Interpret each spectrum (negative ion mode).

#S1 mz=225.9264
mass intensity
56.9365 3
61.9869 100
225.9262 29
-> Reads as inorganic or metal-containing ion. Confidence 0.65. Observed at 4.6 min. Energy setting: 32.5.

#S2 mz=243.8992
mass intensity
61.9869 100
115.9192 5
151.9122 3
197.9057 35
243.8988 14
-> Reads as inorganic or metal-containing ion. This scan alone may not settle the call. Confidence 0.78. Observed at 4.7 min. Energy setting: 32.5.

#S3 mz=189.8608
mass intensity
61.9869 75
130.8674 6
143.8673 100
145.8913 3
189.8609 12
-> Reads as inorganic or metal-containing ion. Confidence 0.80. Observed at 4.7 min. Energy setting: 32.5.

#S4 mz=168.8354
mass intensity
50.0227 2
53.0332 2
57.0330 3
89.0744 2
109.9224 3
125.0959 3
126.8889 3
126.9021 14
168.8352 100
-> Reads as inorganic or metal-containing ion. This scan alone may not settle the call. Confidence 0.78. Observed at 4.7 min. Energy setting: 32.5.

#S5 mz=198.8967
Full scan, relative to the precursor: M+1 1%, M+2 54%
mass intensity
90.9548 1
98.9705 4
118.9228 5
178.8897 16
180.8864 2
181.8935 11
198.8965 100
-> Reads as inorganic or metal-containing ion. Confidence 0.80. Observed at 4.8 min. Energy setting: 32.5.

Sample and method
Sample origin: Homo sapiens
Mass spectrometer: Thermo Q Exactive Orbitrap
Preparation in this study: 10 million reticulocytes extracted in cold MeOH:MeCN:H2O (5:3:2); UHPLC-MS on Thermo Q Exactive, positive and negative polarity, metabolomics and lipidomics; LipidSearch for lipids.
Study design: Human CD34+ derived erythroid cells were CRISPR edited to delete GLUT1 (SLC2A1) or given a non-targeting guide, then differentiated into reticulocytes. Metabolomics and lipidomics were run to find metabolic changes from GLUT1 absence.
Method: lipidomics, negative mode
Extract: MeOH:MeCN:H2O (5:3:2)
Material: cultured CD34+-derived reticulocytes
Dataset: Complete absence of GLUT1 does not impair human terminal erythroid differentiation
